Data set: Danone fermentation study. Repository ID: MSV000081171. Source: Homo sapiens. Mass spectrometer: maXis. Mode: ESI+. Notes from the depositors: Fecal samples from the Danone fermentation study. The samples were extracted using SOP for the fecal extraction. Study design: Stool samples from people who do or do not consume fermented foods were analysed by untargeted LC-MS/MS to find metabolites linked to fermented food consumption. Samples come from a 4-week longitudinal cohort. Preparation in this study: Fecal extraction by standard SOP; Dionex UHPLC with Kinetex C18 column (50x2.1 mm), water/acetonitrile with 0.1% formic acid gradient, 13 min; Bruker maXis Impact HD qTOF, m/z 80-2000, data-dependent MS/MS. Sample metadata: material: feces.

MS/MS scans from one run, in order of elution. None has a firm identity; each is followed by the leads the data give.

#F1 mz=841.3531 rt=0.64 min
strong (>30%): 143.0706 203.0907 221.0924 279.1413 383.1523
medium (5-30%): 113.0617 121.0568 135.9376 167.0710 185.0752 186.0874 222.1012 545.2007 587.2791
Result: Ion formula probably C33H61O24+. A better scan would help confirm this.

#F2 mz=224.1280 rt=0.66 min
strong (>30%): 165.0546 [C9H9O3+] 224.1272 [C12H18NO3+ precursor]
medium (5-30%): 105.0316 121.0285 [C7H5O2+] 166.0596
weak (<5%): 95.0476 122.0315 130.0477 148.1021 163.0558 178.9545 180.0268 189.1338 190.9977
Result: Ion formula probably C12H18NO3+. A better scan would help confirm this.

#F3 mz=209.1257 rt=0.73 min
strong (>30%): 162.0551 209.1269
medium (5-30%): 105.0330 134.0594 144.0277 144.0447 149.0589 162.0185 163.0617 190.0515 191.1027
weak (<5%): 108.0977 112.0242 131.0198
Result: The ion is C9H18N2NaO2+. This ion alone may not settle the call. Much of the strong signal is not assigned to this ion.

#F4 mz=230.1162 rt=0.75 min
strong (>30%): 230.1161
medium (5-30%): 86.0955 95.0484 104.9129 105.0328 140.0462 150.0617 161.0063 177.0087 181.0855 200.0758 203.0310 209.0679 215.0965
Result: Ion formula probably C14H16NO2+. A better scan would help confirm this.

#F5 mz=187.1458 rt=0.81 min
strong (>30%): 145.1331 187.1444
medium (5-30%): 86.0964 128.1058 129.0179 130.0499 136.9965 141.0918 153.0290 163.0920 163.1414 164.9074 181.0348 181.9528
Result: Fragments with one fitting formula: 86.0964 C5H12N+. Possible markers: 86.0964 (leucine or isoleucine immonium).

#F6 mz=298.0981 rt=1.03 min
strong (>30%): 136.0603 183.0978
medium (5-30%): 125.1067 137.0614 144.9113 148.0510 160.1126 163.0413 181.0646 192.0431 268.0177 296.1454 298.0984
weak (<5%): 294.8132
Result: Ion formula probably C11H16N5O3S+. A better scan would help confirm this.

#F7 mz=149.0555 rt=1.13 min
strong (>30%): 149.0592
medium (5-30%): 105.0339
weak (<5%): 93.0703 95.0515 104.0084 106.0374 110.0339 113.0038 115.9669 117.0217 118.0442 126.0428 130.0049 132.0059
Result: Fragments with one fitting formula: 110.0339 C4H4N3O+.

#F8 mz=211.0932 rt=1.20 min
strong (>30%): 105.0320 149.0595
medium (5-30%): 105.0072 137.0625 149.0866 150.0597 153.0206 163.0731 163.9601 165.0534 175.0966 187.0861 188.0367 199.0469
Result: Ion formula probably C9H16NaO4+. A better scan would help confirm this.

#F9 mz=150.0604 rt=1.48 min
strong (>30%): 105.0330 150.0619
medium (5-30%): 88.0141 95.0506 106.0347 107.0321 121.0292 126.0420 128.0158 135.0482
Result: Ion formula probably C7H10NaO2+. The selected precursor is its M+1 isotope peak.

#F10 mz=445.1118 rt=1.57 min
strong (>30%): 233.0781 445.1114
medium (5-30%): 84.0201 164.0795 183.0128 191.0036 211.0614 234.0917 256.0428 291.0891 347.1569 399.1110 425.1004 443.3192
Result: Ion formula probably C20H22NaO10+. This ion alone may not settle the call.

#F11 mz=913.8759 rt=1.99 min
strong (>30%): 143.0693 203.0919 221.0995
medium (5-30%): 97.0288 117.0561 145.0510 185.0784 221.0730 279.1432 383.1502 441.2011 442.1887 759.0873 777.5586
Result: Fragments with one fitting formula: 97.0288 C5H5O2+.

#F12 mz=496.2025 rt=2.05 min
strong (>30%): 185.0812 [C9H13O4+]
medium (5-30%): 133.0488 [C5H9O4+] 153.0539 [C8H9O3+] 167.0683 170.0540 186.0829 197.0776 209.0803 [C11H13O4+] 227.0915 [C11H15O5+] 239.0931 259.0454 [C10H11O8+] 281.0994 317.1226 [C14H21O8+] 337.1068
Result: [M+NH4]+ of C20H30O13; a weak lead is Kelampayoside A, COc1cc(OC2OC(COC3OCC(O)(CO)C3O)C(O)C(O)C2O)cc(OC)c1OC or something close to it.
Possible structures for C20H30O13 [M+NH4]+ (probability): COc1cc(OC2OC(COC3OCC(O)C(O)C3O)C(O)C(O)C2O)cc(OC)c1OC (0.12); COc1cc(OC2OC(COC3OC(CO)C(O)C3O)C(O)C(O)C2O)cc(OC)c1OC (0.08); Kelampayoside A, COc1cc(OC2OC(COC3OCC(O)(CO)C3O)C(O)C(O)C2O)cc(OC)c1OC (0.04); other (0.76)

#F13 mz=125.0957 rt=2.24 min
strong (>30%): 107.0845 [C8H11+] 125.0945 [C8H13O+ precursor]
medium (5-30%): 79.0523 83.0507 83.0821 84.9600
weak (<5%): 93.0320 95.0864 102.9707 117.9027
Result: C8H13O+; most likely C8H12O as [M+H]+. No structure assigned. A better scan would help confirm this.
Possible structures for C8H12O [M+H]+ (probability): 3-propan-2-ylidenecyclopentan-1-one, CC(C)=C1CCC(=O)C1 (0.04); 3,5-Dimethyl-2-cyclohexen-1-one, CC1=CC(=O)CC(C)C1 (0.04); 2,4-dimethylcyclohex-2-en-1-one, CC1=CC(C)CCC1=O (0.04); 1-(5-methylcyclopenten-1-yl)ethanone, CC(=O)C1=CCCC1C (0.03); 2,3-Dimethyl-2-cyclohexen-1-one, CC1=C(C)C(=O)CCC1 (0.03); other (0.82)

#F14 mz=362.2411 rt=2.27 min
strong (>30%): 163.0731 [C8H12NaO2+] 362.2394 [C18H33N3NaO3+ precursor]
medium (5-30%): 105.0340 [C7H5O+] 140.0494 [C10H6N+] 159.0633 167.0788 [C6H12N2NaO2+] 186.0932 189.0596 256.0725 261.1035 281.1555 286.1077 307.0638 331.8617
Result: Ion formula probably C18H33N3NaO3+. This ion alone may not settle the call.

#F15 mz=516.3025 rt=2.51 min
strong (>30%): 499.2744 [C22H43O12+] 516.3060 [C22H46NO12+ precursor]
medium (5-30%): 89.0591 [C4H9O2+] 99.0449 [C5H7O2+] 111.0445 [C6H7O2+] 125.0630 133.0853 [C6H13O3+] 303.0358 349.1820 408.0705 451.6607 500.2755 513.1871 514.2133
Result: C22H46NO12+; most likely C22H42O12 as [M+NH4]+. No structure assigned. A better scan would help confirm this.
Possible structures for C22H42O12 [M+NH4]+ (probability): OCCOCCOCCOCCOC1COC2C(OCCOCCOCCOCCO)COC12 (0.33); O=C(CCCCC(=O)OCCOCCOCCOCCO)OCCOCCOCCOCCO (0.05); other (0.62)
